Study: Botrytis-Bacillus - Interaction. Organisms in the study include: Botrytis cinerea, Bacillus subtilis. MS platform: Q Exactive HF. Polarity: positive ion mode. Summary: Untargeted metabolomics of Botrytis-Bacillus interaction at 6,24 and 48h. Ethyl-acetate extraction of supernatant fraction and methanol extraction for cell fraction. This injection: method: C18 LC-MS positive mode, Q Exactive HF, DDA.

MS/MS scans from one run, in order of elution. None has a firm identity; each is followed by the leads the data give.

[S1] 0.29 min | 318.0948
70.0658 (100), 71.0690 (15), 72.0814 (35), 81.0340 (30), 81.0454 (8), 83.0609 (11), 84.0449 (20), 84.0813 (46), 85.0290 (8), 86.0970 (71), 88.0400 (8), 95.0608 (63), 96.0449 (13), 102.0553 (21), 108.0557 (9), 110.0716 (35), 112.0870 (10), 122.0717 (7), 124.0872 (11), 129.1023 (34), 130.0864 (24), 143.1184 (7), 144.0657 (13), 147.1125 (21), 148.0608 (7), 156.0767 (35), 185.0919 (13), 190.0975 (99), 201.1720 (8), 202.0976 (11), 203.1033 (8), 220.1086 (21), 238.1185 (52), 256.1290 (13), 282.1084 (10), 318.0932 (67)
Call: Low-mass fragments fit 156.0767 C6H10N3O2+, 148.0608 C5H10NO4+, 144.0657 C6H10NO3+, 143.1184 C7H15N2O+, 130.0864 C6H12NO2+, 129.1023 C6H13N2O+, 124.0872 C6H10N3+, 122.0717 C6H8N3+, 112.0870 C5H10N3+, 110.0716 C5H8N3+, 108.0557 C5H6N3+, 102.0553 C4H8NO2+, 96.0449 C5H6NO+, 95.0608 C5H7N2+, 88.0400 C3H6NO2+, 86.0970 C5H12N+, 85.0290 C4H5O2+, 84.0813 C5H10N+, 84.0449 C4H6NO+, 83.0609 C4H7N2+, 81.0454 C4H5N2+, 81.0340 C5H5O+, 72.0814 C4H10N+, 70.0658 C4H8N+. Possible markers: 110.0716 (histidine immonium), 86.0970 (leucine or isoleucine immonium), 84.0813 (lysine or pipecolate immonium).

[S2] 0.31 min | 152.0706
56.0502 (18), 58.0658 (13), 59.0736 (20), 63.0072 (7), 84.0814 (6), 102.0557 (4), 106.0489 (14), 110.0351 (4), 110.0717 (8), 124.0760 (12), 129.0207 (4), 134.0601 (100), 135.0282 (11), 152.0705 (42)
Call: The ion is C8H10NO2+. (p = 1.00).
Structure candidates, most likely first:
- pyridoxine, Cc1ncc(CO)c(CO)c1O as [M+H-H2O]+ (0.24)
- 2-Amino-3-methylbenzoic acid, Cc1cccc(C(=O)O)c1N as [M+H]+ (0.10)
- N-Methylanthranilic Acid, CNc1ccccc1C(=O)O as [M+H]+ (0.04)
- none of these (0.62)
Peaks:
- 152.0705 C8H10NO2+ (precursor)
- 134.0601 C8H8NO+ loss of H2O
- 124.0760 C7H10NO+ loss of CO
- 102.0557 C4H8NO2+ loss of C4H2
- 56.0502 C3H6N+ loss of C5H4O2

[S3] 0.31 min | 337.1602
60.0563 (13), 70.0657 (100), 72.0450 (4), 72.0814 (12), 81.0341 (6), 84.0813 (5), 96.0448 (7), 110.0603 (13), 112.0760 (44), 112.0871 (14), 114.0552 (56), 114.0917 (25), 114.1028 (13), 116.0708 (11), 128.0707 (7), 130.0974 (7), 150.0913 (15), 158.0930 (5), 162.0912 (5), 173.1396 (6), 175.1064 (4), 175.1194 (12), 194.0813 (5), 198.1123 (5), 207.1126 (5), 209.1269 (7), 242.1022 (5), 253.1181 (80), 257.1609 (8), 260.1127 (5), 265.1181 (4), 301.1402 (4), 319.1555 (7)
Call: C13H25N2O8+; most likely C13H24N2O8 as [M+H]+. No structure assigned. (p = 0.88).
Structure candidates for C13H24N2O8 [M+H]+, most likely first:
- CC(=O)NC(CCCNCC(=O)C(O)C(O)C(O)CO)C(=O)O (in silico) (0.17)
- none of these (0.83)
Peaks:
- 301.1402 C13H21N2O6+ loss of 2 H2O
- 265.1181 C13H17N2O4+ loss of H8O4
- 260.1127 C11H18NO6+ loss of C2H7NO2
- 253.1181 C12H17N2O4+ loss of CH8O4
- 242.1022 C11H16NO5+ loss of C2H9NO3
- 207.1126 C11H15N2O2+
- 198.1123 C10H16NO3+
- 194.0813 C10H12NO3+
- 162.0912 C10H12NO+
- 150.0913 C9H12NO+
- 128.0707 C6H10NO2+
- 116.0708 C5H10NO2+
- 114.0917 C6H12NO+
- 114.0552 C5H8NO2+
- 112.0760 C6H10NO+
- 110.0603 C6H8NO+
- 96.0448 C5H6NO+
- 84.0813 C5H10N+
- 81.0341 C5H5O+
- 72.0814 C4H10N+
- 72.0450 C3H6NO+
- 70.0657 C4H8N+

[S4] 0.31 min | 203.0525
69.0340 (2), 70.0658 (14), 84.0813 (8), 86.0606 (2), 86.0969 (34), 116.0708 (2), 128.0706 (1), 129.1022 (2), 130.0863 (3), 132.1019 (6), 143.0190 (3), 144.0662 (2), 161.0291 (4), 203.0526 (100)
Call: No confident match or formula.

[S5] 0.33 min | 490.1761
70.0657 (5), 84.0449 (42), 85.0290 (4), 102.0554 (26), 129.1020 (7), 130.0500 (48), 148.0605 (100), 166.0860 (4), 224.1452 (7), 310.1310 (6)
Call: Probably not a sample metabolite as such: magnesium adduct ion, MgC17H30N4O11+. (p = 0.56)

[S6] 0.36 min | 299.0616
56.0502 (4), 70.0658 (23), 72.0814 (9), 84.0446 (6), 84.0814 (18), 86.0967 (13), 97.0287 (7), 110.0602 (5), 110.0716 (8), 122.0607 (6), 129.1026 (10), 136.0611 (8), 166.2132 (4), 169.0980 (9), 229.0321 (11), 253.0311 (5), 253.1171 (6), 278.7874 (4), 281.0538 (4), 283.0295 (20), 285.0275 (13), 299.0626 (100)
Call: Low-mass fragments fit 110.0716 C5H8N3+, 97.0287 C5H5O2+, 86.0967 C5H12N+, 84.0814 C5H10N+, 84.0446 C4H6NO+, 72.0814 C4H10N+, 70.0658 C4H8N+, 56.0502 C3H6N+. Possible markers: 110.0716 (histidine immonium), 86.0967 (leucine or isoleucine immonium), 84.0814 (lysine or pipecolate immonium).

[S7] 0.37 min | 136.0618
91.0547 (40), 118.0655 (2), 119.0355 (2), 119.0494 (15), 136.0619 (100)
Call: The ion is C5H6N5+.

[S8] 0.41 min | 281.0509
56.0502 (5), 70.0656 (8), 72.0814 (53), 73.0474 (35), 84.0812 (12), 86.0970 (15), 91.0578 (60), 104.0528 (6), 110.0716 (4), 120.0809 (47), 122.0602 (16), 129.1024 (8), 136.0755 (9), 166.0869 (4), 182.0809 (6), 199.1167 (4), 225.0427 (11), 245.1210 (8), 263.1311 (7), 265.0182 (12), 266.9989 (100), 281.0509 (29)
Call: Likely metal adduct ion. A better scan would help confirm this. (p = 0.76)

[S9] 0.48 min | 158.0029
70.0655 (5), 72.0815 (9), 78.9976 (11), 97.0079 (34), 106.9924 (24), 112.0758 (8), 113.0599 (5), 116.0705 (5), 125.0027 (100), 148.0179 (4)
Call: Unknown.

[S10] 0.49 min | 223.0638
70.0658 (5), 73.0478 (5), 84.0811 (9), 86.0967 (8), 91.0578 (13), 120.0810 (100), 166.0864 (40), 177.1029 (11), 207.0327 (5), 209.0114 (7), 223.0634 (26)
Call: Low-mass fragments fit 120.0810 C8H10N+, 84.0811 C5H10N+, 70.0658 C4H8N+. Possible markers: 120.0810 (phenylalanine immonium).

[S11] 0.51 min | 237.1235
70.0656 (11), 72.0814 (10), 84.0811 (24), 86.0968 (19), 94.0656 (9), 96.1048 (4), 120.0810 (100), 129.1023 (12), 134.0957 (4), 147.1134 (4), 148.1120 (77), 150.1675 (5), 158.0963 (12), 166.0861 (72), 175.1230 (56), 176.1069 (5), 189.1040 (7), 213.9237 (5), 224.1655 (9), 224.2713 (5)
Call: C12H17N2O3+; most likely C12H16N2O3 as [M+H]+. No structure assigned. Likely class: Carboxylic acids and derivatives. (p = 0.86).
Structure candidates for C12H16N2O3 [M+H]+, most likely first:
- Ala-phe, CC(N)C(=O)NC(Cc1ccccc1)C(=O)O (0.18)
- none of these (0.82)
Peaks:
- 176.1069 C11H14NO+ loss of CH3NO2
- 175.1230 C11H15N2+ loss of CH2O3
- 166.0861 C9H12NO2+ loss of C3H5NO
- 158.0963 C11H12N+ loss of CH5NO3
- 148.1120 C10H14N+ loss of C2H3NO3
- 129.1023 C6H13N2O+
- 120.0810 C8H10N+
- 94.0656 C6H8N+
- 86.0968 C5H12N+
- 84.0811 C5H10N+
- 72.0814 C4H10N+
- 70.0656 C4H8N+

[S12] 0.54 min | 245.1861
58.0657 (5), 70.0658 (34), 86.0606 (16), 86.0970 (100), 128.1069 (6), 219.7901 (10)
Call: [M+H]+ of C12H24N2O3; a weak lead is H-Leu-Ile-OH, CCC(C)C(NC(=O)C(N)CC(C)C)C(=O)O or something close to it. Likely class: Carboxylic acids and derivatives. (p = 0.55).
Peaks:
- 128.1069 C7H14NO+
- 86.0970 C5H12N+
- 86.0606 C4H8NO+
- 70.0658 C4H8N+
- 58.0657 C3H8N+

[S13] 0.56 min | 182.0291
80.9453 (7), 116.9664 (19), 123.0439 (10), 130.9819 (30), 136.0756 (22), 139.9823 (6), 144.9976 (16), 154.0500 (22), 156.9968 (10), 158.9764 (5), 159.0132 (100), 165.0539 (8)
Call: Likely inorganic or metal-containing ion. A better scan would help confirm this. (p = 0.78)

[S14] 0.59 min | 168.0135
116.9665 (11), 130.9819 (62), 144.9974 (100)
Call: Likely inorganic or metal-containing ion. A better scan would help confirm this. (p = 0.78)

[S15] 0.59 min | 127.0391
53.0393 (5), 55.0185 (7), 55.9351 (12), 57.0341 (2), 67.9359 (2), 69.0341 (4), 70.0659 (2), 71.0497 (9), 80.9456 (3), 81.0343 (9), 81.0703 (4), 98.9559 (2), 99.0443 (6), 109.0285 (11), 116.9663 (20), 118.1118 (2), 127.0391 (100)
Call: Losses from the precursor: H2O to 109.0285, CO to 99.0443, CH2O2 to 81.0343, C2H2O3 to 53.0393. Low-mass fragments fit 109.0285 C6H5O2+, 99.0443 C5H7O2+, 71.0497 C4H7O+, 69.0341 C4H5O+, 57.0341 C3H5O+, 55.0185 C3H3O+.

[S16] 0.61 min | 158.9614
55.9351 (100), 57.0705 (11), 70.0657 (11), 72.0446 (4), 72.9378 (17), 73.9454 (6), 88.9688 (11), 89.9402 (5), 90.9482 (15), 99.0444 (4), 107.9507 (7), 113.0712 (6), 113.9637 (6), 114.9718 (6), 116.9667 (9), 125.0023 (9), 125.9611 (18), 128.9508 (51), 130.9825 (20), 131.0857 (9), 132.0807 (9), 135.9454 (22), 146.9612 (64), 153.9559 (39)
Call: Likely inorganic or metal-containing ion. (p = 0.80)
